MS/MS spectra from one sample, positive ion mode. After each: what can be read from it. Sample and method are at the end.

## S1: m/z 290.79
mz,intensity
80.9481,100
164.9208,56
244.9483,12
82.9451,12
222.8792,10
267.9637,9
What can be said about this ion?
Likely inorganic or metal-containing ion. Estimated probability 0.80. Retention time: 41 s.

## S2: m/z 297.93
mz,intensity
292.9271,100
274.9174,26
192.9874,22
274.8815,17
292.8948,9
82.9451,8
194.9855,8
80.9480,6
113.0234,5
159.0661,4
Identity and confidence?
Likely inorganic or metal-containing ion. Estimated probability 0.80. Retention time: 43 s.

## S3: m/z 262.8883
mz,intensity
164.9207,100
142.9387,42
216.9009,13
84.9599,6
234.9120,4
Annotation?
Likely inorganic or metal-containing ion. Estimated probability 0.80. Retention time: 44 s.

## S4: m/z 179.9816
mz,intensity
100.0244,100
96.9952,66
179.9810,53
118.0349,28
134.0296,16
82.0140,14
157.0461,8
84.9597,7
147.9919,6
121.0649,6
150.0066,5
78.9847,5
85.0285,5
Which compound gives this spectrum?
Formula: undetermined. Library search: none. Retention time: 44 s.

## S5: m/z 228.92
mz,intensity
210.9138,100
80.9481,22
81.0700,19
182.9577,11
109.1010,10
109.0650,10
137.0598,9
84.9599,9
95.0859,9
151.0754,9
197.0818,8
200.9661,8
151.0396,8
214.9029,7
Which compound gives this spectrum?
Likely inorganic or metal-containing ion. A better scan would help confirm this. Estimated probability 0.78. Retention time: 45 s.

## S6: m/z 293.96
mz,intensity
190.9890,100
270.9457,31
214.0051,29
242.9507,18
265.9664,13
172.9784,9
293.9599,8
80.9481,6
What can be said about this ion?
Likely inorganic or metal-containing ion. Estimated probability 0.80. Retention time: 45 s.

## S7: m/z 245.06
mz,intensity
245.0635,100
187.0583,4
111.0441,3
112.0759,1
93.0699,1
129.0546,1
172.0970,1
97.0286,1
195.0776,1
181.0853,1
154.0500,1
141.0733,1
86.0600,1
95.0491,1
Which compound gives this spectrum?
Low-mass fragments fit 154.0500 C7H8NO3+, 129.0546 C6H9O3+, 112.0759 C6H10NO+, 111.0441 C6H7O2+, 97.0286 C5H5O2+, 95.0491 C6H7O+, 93.0699 C7H9+, 86.0600 C4H8NO+. Formula: undetermined. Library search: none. Retention time: 106 s.

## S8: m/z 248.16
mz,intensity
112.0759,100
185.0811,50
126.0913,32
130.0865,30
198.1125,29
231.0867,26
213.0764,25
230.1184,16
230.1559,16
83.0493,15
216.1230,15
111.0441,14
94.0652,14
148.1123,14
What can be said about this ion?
Low-mass fragments fit 130.0865 C6H12NO2+, 126.0913 C7H12NO+, 112.0759 C6H10NO+, 83.0493 C5H7O+. Formula: undetermined. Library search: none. Retention time: 134 s.

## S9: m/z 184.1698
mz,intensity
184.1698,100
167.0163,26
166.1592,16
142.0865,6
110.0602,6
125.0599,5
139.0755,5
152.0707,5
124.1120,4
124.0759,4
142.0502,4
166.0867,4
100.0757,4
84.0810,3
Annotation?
Low-mass fragments fit 166.1592 C11H20N+, 124.1120 C8H14N+, 100.0757 C5H10NO+, 84.0810 C5H10N+. Formula: undetermined. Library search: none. Retention time: 147 s.

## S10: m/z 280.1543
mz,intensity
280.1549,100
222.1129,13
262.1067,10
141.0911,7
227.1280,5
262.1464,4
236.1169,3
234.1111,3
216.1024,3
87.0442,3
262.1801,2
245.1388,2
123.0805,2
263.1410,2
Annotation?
Low-mass fragments fit 141.0911 C8H13O2+, 123.0805 C8H11O+, 87.0442 C4H7O2+. Formula: undetermined. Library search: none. Retention time: 164 s.

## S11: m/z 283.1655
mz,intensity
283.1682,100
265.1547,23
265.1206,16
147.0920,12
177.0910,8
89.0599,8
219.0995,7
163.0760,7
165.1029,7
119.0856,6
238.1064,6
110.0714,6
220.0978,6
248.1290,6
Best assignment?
Low-mass fragments fit 165.1029 C9H13N2O+, 147.0920 C9H11N2+, 119.0856 C9H11+, 110.0714 C5H8N3+, 89.0599 C4H9O2+. Possible markers: 110.0714 (histidine immonium), 89.0599 (polyethylene glycol unit). Formula: undetermined. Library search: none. Retention time: 184 s.

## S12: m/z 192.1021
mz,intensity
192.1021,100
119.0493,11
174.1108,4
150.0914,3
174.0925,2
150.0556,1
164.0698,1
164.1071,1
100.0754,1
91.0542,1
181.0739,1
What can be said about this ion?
Low-mass fragments fit 164.1071 C10H14NO+, 150.0914 C9H12NO+, 100.0754 C5H10NO+, 91.0542 C7H7+. Formula: undetermined. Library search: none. Retention time: 222 s.

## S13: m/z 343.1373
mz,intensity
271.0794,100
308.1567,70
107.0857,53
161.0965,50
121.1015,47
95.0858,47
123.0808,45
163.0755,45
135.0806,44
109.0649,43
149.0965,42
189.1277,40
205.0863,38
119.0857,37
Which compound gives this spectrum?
Low-mass fragments fit 149.0965 C10H13O+, 135.0806 C9H11O+, 123.0808 C8H11O+, 121.1015 C9H13+, 119.0857 C9H11+, 109.0649 C7H9O+, 107.0857 C8H11+, 95.0858 C7H11+. Formula: undetermined. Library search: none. Retention time: 361 s.

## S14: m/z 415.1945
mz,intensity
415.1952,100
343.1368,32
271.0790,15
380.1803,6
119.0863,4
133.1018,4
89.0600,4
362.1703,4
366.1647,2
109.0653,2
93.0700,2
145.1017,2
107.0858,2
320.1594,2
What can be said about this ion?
Low-mass fragments fit 145.1017 C11H13+, 133.1018 C10H13+, 109.0653 C7H9O+, 107.0858 C8H11+, 93.0700 C7H9+, 89.0600 C4H9O2+. Formula: undetermined. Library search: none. Retention time: 414 s.

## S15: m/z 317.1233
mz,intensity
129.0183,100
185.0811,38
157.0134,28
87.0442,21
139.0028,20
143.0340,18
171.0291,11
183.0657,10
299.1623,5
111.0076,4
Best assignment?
Low-mass fragments fit 171.0291 C7H7O5+, 157.0134 C6H5O5+, 143.0340 C6H7O4+, 129.0183 C5H5O4+, 87.0442 C4H7O2+. Formula: undetermined. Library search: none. Retention time: 414 s.

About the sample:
Source given for the study: environmental samples
MS platform: Q Exactive
Study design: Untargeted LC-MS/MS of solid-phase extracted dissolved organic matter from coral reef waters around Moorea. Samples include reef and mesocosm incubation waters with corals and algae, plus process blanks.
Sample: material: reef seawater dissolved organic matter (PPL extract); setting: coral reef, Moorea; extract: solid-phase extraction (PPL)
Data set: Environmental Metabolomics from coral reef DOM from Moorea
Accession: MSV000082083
